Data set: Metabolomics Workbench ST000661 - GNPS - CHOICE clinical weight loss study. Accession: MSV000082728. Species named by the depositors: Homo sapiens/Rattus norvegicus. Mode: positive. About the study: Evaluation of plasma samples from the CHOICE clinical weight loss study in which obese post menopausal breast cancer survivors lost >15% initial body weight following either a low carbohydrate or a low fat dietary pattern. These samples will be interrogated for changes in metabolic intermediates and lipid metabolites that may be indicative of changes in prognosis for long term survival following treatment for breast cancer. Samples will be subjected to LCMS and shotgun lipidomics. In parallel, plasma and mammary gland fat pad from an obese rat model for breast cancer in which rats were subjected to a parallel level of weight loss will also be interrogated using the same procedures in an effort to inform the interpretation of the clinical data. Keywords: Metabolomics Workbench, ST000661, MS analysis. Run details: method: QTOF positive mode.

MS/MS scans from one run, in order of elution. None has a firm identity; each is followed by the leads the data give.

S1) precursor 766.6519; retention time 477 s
dominant, > 33 %:
766.6517 [C46H88NO7+ (precursor)]
intermediate, 8–33 %:
236.2373 [C16H30N+]	264.2681 [C18H34N+]	586.5929 [C40H76NO+]
minor, ≤ 8 %:
184.0727 [C9H12O4+•]	224.2375 [C15H30N+]	250.2559	252.2705	254.2527	368.3878 [C24H50NO+]	579.5325 [C37H71O4+]	580.5347	581.5151 [C36H69O5+]	581.5383	604.6071	625.5168	642.6229	736.5605	749.4929
ID: Likely formula C46H89NO8 ([M+H-H2O]+, ion C46H88NO7+).

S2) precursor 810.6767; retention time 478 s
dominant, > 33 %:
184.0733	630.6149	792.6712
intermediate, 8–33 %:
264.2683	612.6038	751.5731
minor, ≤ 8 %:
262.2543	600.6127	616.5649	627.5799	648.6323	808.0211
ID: Neutral losses: H2O to 792.6712, C6H12O6 to 630.6149.

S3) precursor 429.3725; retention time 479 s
dominant, > 33 %:
165.0919 [C10H13O2+]	429.3717 [C29H49O2+ (precursor)]
intermediate, 8–33 %:
156.9960	163.1135	177.0890
minor, ≤ 8 %:
116.9683	149.1064	191.1168	195.0300	205.1218 [C13H17O2+]	205.1384	219.1382 [C14H19O2+]	233.1518	235.0667	237.0775	303.2323 [C20H31O2+]	329.0081	341.0160	371.0648
ID: Ion formula probably C29H49O2+.

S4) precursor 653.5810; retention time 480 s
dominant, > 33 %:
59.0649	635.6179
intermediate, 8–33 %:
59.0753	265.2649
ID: The ion is C39H77N2O5+. This ion alone may not settle the call.

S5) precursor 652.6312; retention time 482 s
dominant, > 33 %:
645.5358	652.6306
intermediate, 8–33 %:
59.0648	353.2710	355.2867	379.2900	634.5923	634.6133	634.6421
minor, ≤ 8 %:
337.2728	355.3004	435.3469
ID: Likely inorganic or metal-containing ion. This scan alone may not settle the call.

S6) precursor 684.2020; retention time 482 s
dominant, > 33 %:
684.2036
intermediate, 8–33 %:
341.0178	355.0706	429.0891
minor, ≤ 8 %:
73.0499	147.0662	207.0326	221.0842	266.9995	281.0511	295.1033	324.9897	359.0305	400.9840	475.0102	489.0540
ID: Likely siloxane background ion.

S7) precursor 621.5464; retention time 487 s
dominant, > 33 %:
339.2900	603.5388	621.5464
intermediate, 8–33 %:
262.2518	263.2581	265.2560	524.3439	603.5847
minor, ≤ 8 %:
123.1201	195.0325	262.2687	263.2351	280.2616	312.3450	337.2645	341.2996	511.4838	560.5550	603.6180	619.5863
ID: Ion formula probably C39H73O5+. This ion alone may not settle the call.

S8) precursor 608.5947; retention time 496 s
dominant, > 33 %:
236.2377 [C16H30N+]	590.5854 [C39H76NO2+]
intermediate, 8–33 %:
250.2516	572.5782 [C39H74NO+]	608.5958 [C39H78NO3+ (precursor)]
minor, ≤ 8 %:
224.2367	254.2488 [C16H32NO+]	264.2701 [C18H34N+]	268.2621	560.5900	572.6010
ID: A weak lead: Cer 39:1;O2, C39H77NO3, [M+H]+.

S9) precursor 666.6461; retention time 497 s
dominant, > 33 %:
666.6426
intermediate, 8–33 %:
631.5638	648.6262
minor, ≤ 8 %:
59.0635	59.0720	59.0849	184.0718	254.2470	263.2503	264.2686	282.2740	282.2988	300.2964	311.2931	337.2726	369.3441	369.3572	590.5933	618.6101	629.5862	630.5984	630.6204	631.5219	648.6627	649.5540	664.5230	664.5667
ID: Likely inorganic or metal-containing ion. This scan alone may not settle the call.

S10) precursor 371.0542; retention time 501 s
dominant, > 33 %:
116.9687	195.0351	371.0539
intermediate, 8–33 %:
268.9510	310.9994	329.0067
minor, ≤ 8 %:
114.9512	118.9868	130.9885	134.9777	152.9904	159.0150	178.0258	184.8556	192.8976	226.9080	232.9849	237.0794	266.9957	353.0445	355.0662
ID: Likely metal adduct ion.

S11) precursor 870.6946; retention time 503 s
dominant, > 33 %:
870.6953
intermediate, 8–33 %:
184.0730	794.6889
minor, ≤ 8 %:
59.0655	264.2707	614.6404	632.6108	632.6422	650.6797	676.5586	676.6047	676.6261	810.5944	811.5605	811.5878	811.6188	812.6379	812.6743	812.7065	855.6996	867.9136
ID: The ion is C50H97NO8P+.

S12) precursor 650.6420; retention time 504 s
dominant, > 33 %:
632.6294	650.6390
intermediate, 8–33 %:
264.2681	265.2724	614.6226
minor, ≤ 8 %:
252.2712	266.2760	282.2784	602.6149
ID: The ion is C42H84NO3+. This scan alone may not settle the call.

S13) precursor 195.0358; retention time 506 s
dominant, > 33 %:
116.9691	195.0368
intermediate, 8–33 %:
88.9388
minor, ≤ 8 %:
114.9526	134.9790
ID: Likely inorganic or metal-containing ion.

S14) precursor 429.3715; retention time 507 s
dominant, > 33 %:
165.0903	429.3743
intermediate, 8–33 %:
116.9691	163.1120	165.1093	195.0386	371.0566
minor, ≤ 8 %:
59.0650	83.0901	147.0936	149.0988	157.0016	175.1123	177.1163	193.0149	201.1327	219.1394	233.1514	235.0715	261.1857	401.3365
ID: The ion is C29H49O2+. This scan alone may not settle the call.

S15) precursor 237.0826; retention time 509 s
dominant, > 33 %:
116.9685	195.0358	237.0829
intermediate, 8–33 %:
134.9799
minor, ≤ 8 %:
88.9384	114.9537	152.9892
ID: Reads as calcium adduct ion (CaC8H21O3S+).

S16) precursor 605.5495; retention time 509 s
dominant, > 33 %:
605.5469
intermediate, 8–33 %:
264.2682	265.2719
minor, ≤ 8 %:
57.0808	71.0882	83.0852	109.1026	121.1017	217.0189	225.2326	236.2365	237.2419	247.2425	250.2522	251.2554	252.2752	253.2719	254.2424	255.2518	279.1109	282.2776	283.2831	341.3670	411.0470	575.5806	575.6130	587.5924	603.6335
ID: Ion formula probably C39H73O4+. This ion alone may not settle the call.

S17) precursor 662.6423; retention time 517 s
dominant, > 33 %:
278.2834 [C19H36N+]	644.6326 [C43H82NO2+]
intermediate, 8–33 %:
626.6171	662.6407 [C43H84NO3+ (precursor)]
minor, ≤ 8 %:
266.2839 [C18H36N+]	296.2930	614.6188
ID: A weak lead: Cer 43:2;O2, C43H83NO3, [M+H]+.

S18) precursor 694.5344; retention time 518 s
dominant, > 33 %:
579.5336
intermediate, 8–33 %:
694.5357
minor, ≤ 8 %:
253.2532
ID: Ion formula probably C37H77NO8P+. This ion alone may not settle the call.

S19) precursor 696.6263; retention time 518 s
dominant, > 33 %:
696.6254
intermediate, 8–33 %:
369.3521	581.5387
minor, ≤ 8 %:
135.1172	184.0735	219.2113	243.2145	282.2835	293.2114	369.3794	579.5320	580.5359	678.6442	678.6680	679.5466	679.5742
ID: Ion formula probably C44H83NNaO3+. This ion alone may not settle the call.
